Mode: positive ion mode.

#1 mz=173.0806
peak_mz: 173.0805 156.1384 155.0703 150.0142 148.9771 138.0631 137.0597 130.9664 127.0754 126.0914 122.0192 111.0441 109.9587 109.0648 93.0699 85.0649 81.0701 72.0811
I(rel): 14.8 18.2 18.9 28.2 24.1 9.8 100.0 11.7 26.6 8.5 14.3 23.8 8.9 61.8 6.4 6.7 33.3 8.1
C8H13O4+; most likely C8H12O4 as [M+H]+. No structure assigned. Estimated probability 0.78. Eluted at 43 s.
Peak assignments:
81.0701 C6H9+ (loss of C2H4O4)
85.0649 C5H9O+ (loss of C3H4O3)
93.0699 C7H9+ (loss of CH4O4)
109.0648 C7H9O+ (loss of CH2O2 + H2O)
111.0441 C6H7O2+ (loss of C2H6O2)
127.0754 C7H11O2+ (loss of CH2O2)
137.0597 C8H9O2+ (loss of 2 H2O)
155.0703 C8H11O3+ (loss of H2O)
173.0805 precursor

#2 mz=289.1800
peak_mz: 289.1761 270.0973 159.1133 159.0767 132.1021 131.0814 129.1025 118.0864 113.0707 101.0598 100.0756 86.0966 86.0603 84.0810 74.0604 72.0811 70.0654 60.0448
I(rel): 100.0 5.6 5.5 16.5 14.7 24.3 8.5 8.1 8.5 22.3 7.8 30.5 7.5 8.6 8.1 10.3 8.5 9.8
Low-mass fragments fit 113.0707 C5H9N2O+, 86.0966 C5H12N+, 86.0603 C4H8NO+, 84.0810 C5H10N+, 74.0604 C3H8NO+, 72.0811 C4H10N+, 70.0654 C4H8N+, 60.0448 C2H6NO+. No confident formula. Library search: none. Eluted at 43 s.

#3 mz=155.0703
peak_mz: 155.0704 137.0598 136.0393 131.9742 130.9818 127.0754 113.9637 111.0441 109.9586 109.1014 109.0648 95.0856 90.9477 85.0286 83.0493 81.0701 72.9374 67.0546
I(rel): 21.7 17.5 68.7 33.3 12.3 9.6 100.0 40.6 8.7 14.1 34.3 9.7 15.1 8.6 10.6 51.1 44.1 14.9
Best ion formula, uncertain: C8H11O3+. Much of the strong signal is not assigned to this ion. Eluted at 44 s.

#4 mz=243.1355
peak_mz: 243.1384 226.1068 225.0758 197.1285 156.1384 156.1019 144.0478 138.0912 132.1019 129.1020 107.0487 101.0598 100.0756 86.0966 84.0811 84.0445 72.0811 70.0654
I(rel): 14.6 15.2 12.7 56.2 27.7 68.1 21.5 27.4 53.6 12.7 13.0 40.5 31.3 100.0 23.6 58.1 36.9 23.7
Best ion formula, uncertain: C11H19N2O4+. A better scan would help confirm this. Estimated probability 0.79. Eluted at 45 s.
Peak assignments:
70.0654 C4H8N+
72.0811 C4H10N+
84.0445 C4H6NO+
84.0811 C5H10N+
86.0966 C5H12N+
100.0756 C5H10NO+
101.0598 C5H9O2+
107.0487 C7H7O+
129.1020 C6H13N2O+
132.1019 C6H14NO2+
138.0912 C8H12NO+
156.1019 C8H14NO2+ (loss of C3H5NO2)
156.1384 C9H18NO+ (loss of C2HNO3)
197.1285 C10H17N2O2+ (loss of CH2O2)
226.1068 C11H16NO4+ (loss of NH3)

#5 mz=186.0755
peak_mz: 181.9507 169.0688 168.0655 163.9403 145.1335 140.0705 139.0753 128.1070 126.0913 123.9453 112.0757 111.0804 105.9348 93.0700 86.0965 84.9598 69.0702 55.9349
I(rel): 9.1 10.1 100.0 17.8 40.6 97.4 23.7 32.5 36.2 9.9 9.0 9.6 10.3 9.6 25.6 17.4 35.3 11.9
C8H12NO4+; most likely C8H11NO4 as [M+H]+. No structure assigned. Estimated probability 0.84. Eluted at 45 s.
Peak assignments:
69.0702 C5H9+
86.0965 C5H12N+ (loss of C3O4)
93.0700 C7H9+ (loss of CH3NO4)
111.0804 C7H11O+ (loss of CHNO3)
112.0757 C6H10NO+ (loss of C2H2O3)
140.0705 C7H10NO2+ (loss of CH2O2)
168.0655 C8H10NO3+ (loss of H2O)

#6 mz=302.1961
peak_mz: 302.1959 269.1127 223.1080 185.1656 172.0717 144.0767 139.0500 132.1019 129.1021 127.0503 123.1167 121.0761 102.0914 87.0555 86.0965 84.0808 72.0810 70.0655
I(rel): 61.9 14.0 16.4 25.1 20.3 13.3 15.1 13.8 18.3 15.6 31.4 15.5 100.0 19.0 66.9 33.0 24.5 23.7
Tentatively CC1(C)CC(OC(=O)CCC(=O)O)CC(C)(C)N1CCO (C15H27NO5, [M+H]+). A better scan would help confirm this. Estimated probability 0.58. Eluted at 45 s.
Peak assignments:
70.0655 C4H8N+
72.0810 C4H10N+
84.0808 C5H10N+
86.0965 C5H12N+
102.0914 C5H12NO+
123.1167 C9H15+
132.1019 C6H14NO2+
302.1959 precursor
Possible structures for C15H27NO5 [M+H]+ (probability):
CC1(C)CC(OC(=O)CCC(=O)O)CC(C)(C)N1CCO 58%
CC1(C)CC(O)CC(C)(C)N1CCOC(=O)CCC(=O)O 4%
CCON1C(C)(C)CC(OC(=O)CCC(=O)O)CC1(C)C 3%
CC(O)N1C(C)(C)CC(OC(=O)CCC(=O)O)CC1(C)C 3%
something else 32%

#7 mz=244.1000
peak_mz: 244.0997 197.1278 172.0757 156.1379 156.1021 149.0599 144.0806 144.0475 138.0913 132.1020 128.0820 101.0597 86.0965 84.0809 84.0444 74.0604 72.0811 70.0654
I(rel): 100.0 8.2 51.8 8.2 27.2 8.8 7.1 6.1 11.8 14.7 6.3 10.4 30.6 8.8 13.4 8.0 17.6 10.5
Ranked ion formulas (unconfirmed): C11H18NO3S+ (score 0.60, explains 89%). Top candidate: [M+H]+ of C11H17NO3S. Assuming C11H18NO3S+: fragments: 172.0757 C11H10NO+, 156.1379 C9H18NO+, 156.1021 C8H14NO2+, 149.0599 C9H9O2+, 144.0806 C10H10N+, 144.0475 C6H10NOS+, 138.0913 C8H12NO+, 132.1020 C6H14NO2+, 101.0597 C5H9O2+, 86.0965 C5H12N+, 84.0809 C5H10N+, 84.0444 C4H6NO+, 74.0604 C3H8NO+, 72.0811 C4H10N+, 70.0654 C4H8N+. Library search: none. Eluted at 45 s.

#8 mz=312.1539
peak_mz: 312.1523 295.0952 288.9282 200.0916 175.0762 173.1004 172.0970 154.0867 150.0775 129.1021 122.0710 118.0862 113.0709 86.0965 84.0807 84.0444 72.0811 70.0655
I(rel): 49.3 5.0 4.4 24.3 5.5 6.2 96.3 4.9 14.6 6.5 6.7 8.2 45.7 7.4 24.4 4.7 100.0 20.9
C14H22N3O5+; most likely C14H21N3O5 as [M+H]+. No structure assigned. Estimated probability 0.80. Eluted at 46 s.
Peak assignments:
70.0655 C4H8N+
72.0811 C4H10N+
84.0444 C4H6NO+
84.0807 C5H10N+
86.0965 C5H12N+
113.0709 C5H9N2O+
118.0862 C5H12NO2+
122.0710 C6H8N3+
129.1021 C6H13N2O+
154.0867 C8H12NO2+
172.0970 C8H14NO3+
175.0762 C11H11O2+
200.0916 C9H14NO4+
312.1523 precursor

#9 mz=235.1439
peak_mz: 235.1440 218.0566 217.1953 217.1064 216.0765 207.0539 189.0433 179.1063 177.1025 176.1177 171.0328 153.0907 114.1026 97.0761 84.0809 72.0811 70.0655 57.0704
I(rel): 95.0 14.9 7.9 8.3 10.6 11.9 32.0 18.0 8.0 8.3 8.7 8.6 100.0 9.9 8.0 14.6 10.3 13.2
Best ion formula, uncertain: C13H19N2O2+. Eluted at 47 s.

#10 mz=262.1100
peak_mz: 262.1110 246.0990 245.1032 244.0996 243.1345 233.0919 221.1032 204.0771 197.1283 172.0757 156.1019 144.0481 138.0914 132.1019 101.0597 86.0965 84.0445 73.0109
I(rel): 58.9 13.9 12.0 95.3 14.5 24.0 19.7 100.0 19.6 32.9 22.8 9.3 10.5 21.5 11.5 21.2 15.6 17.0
Mass differences fit H2O to 244.0996. Low-mass fragments fit 86.0965 C5H12N+, 84.0445 C4H6NO+. No confident formula. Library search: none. Eluted at 47 s.

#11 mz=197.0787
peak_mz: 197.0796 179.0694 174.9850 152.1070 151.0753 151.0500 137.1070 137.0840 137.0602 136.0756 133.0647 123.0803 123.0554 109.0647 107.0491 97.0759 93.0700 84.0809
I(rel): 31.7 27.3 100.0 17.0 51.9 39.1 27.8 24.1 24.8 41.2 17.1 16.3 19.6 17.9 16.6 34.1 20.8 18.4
Mass differences fit H2O to 179.0694. No confident formula. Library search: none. Eluted at 47 s.

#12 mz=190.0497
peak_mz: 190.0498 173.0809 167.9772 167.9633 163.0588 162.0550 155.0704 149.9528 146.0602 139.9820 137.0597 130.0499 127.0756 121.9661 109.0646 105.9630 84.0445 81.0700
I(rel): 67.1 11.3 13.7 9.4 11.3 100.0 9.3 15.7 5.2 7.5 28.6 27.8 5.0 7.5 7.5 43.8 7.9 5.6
[M+H]+ of C10H7NO3; a weak lead is Kynurenic acid, O=C(O)c1cc(=O)c2ccccc2[nH]1 or something close to it. Eluted at 48 s.

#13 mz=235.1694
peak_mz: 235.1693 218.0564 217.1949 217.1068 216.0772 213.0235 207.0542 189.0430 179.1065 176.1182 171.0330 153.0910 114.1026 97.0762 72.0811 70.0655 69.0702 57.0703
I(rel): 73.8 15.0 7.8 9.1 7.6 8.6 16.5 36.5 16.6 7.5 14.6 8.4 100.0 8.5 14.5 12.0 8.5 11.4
Mass differences fit C4H8 to 179.1065. Low-mass fragments fit 72.0811 C4H10N+, 70.0655 C4H8N+, 69.0702 C5H9+, 57.0703 C4H9+. No confident formula. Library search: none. Eluted at 48 s.

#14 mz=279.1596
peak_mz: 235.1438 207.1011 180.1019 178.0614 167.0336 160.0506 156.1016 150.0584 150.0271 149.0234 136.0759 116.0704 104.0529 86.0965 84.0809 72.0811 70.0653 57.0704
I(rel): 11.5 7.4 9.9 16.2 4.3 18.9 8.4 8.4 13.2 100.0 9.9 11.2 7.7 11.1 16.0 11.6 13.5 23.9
Low-mass fragments fit 116.0704 C5H10NO2+, 86.0965 C5H12N+, 84.0809 C5H10N+, 72.0811 C4H10N+, 70.0653 C4H8N+, 57.0704 C4H9+. No confident formula. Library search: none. Eluted at 49 s.

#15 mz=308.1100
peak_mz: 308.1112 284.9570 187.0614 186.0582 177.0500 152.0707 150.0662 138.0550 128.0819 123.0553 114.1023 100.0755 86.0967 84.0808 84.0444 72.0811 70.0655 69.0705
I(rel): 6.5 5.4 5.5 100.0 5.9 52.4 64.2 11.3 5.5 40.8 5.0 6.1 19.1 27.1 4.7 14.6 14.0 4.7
Low-mass fragments fit 86.0967 C5H12N+, 84.0808 C5H10N+, 72.0811 C4H10N+, 70.0655 C4H8N+. No confident formula. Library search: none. Eluted at 49 s.

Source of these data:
Source: Rattus norvegicus
Acquired on: Q Exactive
This injection: material: feces
Project: ONR RatStudy
Keywords: Sleep Deprivation
